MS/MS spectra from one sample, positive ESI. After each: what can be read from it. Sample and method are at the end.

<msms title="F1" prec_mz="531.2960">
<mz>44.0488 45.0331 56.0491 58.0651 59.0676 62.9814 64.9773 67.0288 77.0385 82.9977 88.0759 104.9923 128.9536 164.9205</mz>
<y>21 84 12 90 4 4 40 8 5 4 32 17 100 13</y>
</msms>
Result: Low-mass fragments fit 88.0759 C4H10NO+, 67.0288 C3H3N2+, 58.0651 C3H8N+, 56.0491 C3H6N+, 45.0331 C2H5O+. tR 1.9 min.

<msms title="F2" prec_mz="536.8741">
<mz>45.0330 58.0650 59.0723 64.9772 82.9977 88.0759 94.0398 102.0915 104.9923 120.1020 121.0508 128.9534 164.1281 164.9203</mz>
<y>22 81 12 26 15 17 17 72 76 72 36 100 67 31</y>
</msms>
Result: Low-mass fragments fit 164.1281 C7H18NO3+, 120.1020 C5H14NO2+, 102.0915 C5H12NO+, 94.0398 C4H4N3+, 88.0759 C4H10NO+, 58.0650 C3H8N+. tR 1.7 min.

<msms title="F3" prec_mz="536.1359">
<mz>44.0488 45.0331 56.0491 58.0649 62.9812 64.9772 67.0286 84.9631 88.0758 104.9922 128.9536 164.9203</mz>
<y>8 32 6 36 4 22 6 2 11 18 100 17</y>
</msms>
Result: Low-mass fragments fit 88.0758 C4H10NO+, 58.0649 C3H8N+, 56.0491 C3H6N+, 45.0331 C2H5O+. tR 1.7 min.

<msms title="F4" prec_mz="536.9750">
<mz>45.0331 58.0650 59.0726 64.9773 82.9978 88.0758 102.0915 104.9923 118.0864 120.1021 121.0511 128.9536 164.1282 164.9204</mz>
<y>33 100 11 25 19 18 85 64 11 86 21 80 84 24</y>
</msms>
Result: Low-mass fragments fit 164.1282 C7H18NO3+, 120.1021 C5H14NO2+, 118.0864 C5H12NO2+, 102.0915 C5H12NO+, 88.0758 C4H10NO+, 58.0650 C3H8N+, 45.0331 C2H5O+. tR 1.8 min.

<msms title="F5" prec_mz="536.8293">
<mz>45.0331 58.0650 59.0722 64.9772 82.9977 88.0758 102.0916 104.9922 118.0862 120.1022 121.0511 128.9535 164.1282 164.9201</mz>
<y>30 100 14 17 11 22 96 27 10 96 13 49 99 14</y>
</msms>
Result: Low-mass fragments fit 164.1282 C7H18NO3+, 120.1022 C5H14NO2+, 118.0862 C5H12NO2+, 102.0916 C5H12NO+, 88.0758 C4H10NO+, 58.0650 C3H8N+, 45.0331 C2H5O+. tR 1.9 min.

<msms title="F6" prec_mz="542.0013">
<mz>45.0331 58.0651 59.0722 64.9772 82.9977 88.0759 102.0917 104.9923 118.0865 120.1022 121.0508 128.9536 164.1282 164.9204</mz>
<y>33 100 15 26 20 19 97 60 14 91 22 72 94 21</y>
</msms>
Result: Low-mass fragments fit 164.1282 C7H18NO3+, 120.1022 C5H14NO2+, 118.0865 C5H12NO2+, 102.0917 C5H12NO+, 88.0759 C4H10NO+, 58.0651 C3H8N+, 45.0331 C2H5O+. tR 1.8 min.

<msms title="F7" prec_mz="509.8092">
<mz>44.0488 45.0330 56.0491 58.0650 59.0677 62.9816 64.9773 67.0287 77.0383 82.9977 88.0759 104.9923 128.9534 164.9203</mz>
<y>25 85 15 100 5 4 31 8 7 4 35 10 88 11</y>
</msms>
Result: Low-mass fragments fit 88.0759 C4H10NO+, 77.0383 C6H5+, 67.0287 C3H3N2+, 58.0650 C3H8N+, 56.0491 C3H6N+. tR 1.9 min.

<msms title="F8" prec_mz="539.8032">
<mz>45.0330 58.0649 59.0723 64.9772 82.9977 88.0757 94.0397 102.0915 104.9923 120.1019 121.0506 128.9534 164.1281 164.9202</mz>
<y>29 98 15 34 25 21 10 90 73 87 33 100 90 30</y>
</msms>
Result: Low-mass fragments fit 164.1281 C7H18NO3+, 120.1019 C5H14NO2+, 102.0915 C5H12NO+, 94.0397 C4H4N3+, 88.0757 C4H10NO+, 58.0649 C3H8N+. tR 1.8 min.

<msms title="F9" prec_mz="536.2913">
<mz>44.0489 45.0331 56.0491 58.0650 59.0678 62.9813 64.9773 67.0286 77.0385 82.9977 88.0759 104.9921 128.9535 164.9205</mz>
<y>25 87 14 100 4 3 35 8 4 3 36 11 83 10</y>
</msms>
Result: Low-mass fragments fit 88.0759 C4H10NO+, 58.0650 C3H8N+, 56.0491 C3H6N+, 45.0331 C2H5O+. tR 1.9 min.

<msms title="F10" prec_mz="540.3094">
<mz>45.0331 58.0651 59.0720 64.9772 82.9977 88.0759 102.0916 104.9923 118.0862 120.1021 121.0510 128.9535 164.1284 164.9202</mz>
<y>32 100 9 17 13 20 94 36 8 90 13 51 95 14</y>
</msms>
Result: Candidate ion formulas, none certain: C35H42NO4+ (56% of fragment height). Low-mass fragments fit 164.1284 C7H18NO3+, 120.1021 C5H14NO2+, 118.0862 C5H12NO2+, 102.0916 C5H12NO+, 88.0759 C4H10NO+, 58.0651 C3H8N+, 45.0331 C2H5O+. tR 1.9 min.

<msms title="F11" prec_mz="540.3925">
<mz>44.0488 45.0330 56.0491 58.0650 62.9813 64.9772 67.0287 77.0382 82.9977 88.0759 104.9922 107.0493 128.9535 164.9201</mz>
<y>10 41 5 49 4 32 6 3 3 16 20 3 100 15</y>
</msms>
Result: Low-mass fragments fit 88.0759 C4H10NO+, 67.0287 C3H3N2+, 58.0650 C3H8N+, 56.0491 C3H6N+. tR 1.8 min.

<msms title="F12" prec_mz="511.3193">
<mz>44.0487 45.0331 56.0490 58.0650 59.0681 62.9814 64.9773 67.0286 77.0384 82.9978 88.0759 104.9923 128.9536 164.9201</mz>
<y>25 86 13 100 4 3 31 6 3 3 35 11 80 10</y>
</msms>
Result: Low-mass fragments fit 88.0759 C4H10NO+, 58.0650 C3H8N+, 45.0331 C2H5O+. tR 1.9 min.

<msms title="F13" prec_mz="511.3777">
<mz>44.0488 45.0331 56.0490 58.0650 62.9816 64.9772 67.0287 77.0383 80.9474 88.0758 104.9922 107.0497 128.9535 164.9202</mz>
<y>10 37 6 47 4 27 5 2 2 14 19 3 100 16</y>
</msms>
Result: Low-mass fragments fit 88.0758 C4H10NO+, 58.0650 C3H8N+, 45.0331 C2H5O+. tR 1.8 min.

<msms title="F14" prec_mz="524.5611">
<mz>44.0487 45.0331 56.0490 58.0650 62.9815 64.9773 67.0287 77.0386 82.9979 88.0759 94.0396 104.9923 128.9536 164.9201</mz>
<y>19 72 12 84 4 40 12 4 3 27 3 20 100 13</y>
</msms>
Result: Low-mass fragments fit 88.0759 C4H10NO+, 67.0287 C3H3N2+, 58.0650 C3H8N+, 45.0331 C2H5O+. tR 1.8 min.

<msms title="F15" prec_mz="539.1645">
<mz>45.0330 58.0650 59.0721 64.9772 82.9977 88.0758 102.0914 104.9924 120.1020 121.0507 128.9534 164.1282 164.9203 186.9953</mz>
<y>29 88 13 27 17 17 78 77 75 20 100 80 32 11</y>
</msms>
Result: Low-mass fragments fit 164.1282 C7H18NO3+, 120.1020 C5H14NO2+, 102.0914 C5H12NO+, 88.0758 C4H10NO+, 58.0650 C3H8N+. tR 1.8 min.

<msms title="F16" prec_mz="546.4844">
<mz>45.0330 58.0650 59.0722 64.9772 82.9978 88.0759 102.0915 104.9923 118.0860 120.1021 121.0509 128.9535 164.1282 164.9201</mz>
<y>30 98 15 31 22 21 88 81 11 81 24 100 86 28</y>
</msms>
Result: Low-mass fragments fit 164.1282 C7H18NO3+, 120.1021 C5H14NO2+, 118.0860 C5H12NO2+, 102.0915 C5H12NO+, 88.0759 C4H10NO+, 58.0650 C3H8N+. tR 1.8 min.

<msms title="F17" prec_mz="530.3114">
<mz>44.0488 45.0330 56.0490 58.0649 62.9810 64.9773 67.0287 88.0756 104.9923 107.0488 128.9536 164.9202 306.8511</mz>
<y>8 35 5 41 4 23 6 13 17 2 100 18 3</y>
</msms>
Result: Low-mass fragments fit 88.0756 C4H10NO+, 67.0287 C3H3N2+, 58.0649 C3H8N+. tR 1.7 min.

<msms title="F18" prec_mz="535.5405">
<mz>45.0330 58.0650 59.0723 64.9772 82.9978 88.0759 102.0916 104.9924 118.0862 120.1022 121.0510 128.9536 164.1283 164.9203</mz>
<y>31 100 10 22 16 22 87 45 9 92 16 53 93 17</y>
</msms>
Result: Low-mass fragments fit 164.1283 C7H18NO3+, 120.1022 C5H14NO2+, 118.0862 C5H12NO2+, 102.0916 C5H12NO+, 88.0759 C4H10NO+, 58.0650 C3H8N+. tR 1.9 min.

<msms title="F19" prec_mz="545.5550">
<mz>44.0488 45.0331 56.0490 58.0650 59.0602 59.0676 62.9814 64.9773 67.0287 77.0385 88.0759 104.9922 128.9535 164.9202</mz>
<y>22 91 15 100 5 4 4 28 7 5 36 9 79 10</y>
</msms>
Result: Low-mass fragments fit 88.0759 C4H10NO+, 67.0287 C3H3N2+, 58.0650 C3H8N+, 56.0490 C3H6N+, 45.0331 C2H5O+. tR 1.9 min.

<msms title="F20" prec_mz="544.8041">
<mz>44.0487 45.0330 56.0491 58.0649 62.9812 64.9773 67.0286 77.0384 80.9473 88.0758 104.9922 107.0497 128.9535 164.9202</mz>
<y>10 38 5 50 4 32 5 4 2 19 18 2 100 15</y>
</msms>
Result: Low-mass fragments fit 88.0758 C4H10NO+, 58.0649 C3H8N+. tR 1.8 min.

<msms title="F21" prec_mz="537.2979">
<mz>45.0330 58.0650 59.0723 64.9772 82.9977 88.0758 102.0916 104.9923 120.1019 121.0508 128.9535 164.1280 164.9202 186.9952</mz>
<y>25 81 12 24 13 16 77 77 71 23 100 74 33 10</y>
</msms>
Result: Low-mass fragments fit 164.1280 C7H18NO3+, 120.1019 C5H14NO2+, 102.0916 C5H12NO+, 88.0758 C4H10NO+, 58.0650 C3H8N+. tR 1.8 min.

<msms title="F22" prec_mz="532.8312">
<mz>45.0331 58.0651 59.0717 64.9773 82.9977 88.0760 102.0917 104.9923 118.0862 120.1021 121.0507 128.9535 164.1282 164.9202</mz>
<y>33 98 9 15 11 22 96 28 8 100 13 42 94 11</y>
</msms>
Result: Low-mass fragments fit 164.1282 C7H18NO3+, 120.1021 C5H14NO2+, 118.0862 C5H12NO2+, 102.0917 C5H12NO+, 88.0760 C4H10NO+, 58.0651 C3H8N+, 45.0331 C2H5O+. tR 1.9 min.

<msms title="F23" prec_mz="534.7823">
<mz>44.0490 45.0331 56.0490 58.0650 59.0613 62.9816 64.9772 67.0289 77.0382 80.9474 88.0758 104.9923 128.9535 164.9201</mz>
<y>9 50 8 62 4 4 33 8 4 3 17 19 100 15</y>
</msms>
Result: Low-mass fragments fit 88.0758 C4H10NO+, 67.0289 C3H3N2+, 58.0650 C3H8N+, 45.0331 C2H5O+. tR 1.8 min.

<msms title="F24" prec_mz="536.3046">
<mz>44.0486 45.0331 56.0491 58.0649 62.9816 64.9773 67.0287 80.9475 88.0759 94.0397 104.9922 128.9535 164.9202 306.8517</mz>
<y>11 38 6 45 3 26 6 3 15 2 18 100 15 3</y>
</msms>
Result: Low-mass fragments fit 88.0759 C4H10NO+, 67.0287 C3H3N2+, 58.0649 C3H8N+, 56.0491 C3H6N+, 45.0331 C2H5O+. tR 1.8 min.

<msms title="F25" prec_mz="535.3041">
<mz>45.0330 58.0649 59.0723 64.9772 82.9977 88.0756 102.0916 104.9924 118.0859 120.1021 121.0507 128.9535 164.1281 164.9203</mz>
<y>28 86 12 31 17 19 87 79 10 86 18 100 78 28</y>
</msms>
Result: Low-mass fragments fit 164.1281 C7H18NO3+, 120.1021 C5H14NO2+, 118.0859 C5H12NO2+, 102.0916 C5H12NO+, 88.0756 C4H10NO+, 58.0649 C3H8N+. tR 1.8 min.

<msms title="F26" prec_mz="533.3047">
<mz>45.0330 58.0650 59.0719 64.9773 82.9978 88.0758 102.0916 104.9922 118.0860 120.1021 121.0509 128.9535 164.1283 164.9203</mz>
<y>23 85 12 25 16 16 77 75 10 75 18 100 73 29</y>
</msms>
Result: Low-mass fragments fit 164.1283 C7H18NO3+, 120.1021 C5H14NO2+, 118.0860 C5H12NO2+, 102.0916 C5H12NO+, 88.0758 C4H10NO+, 58.0650 C3H8N+. tR 1.8 min.

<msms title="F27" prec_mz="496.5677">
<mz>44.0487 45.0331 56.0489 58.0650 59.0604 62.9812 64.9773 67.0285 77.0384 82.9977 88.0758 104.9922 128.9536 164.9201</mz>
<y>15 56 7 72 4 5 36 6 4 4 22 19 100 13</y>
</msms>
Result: Low-mass fragments fit 88.0758 C4H10NO+, 58.0650 C3H8N+, 45.0331 C2H5O+. tR 1.8 min.

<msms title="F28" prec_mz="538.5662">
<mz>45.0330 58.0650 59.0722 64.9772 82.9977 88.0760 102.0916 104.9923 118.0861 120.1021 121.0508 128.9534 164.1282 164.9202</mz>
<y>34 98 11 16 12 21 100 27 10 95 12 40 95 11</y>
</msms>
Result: Low-mass fragments fit 164.1282 C7H18NO3+, 120.1021 C5H14NO2+, 118.0861 C5H12NO2+, 102.0916 C5H12NO+, 88.0760 C4H10NO+, 58.0650 C3H8N+. tR 1.9 min.

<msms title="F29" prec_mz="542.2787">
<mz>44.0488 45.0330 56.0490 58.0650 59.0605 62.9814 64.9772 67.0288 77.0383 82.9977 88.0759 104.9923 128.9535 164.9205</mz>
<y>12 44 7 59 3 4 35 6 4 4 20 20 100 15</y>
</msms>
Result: Low-mass fragments fit 88.0759 C4H10NO+, 67.0288 C3H3N2+, 58.0650 C3H8N+. tR 1.8 min.

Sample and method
Species named by the depositors: Water
Sample: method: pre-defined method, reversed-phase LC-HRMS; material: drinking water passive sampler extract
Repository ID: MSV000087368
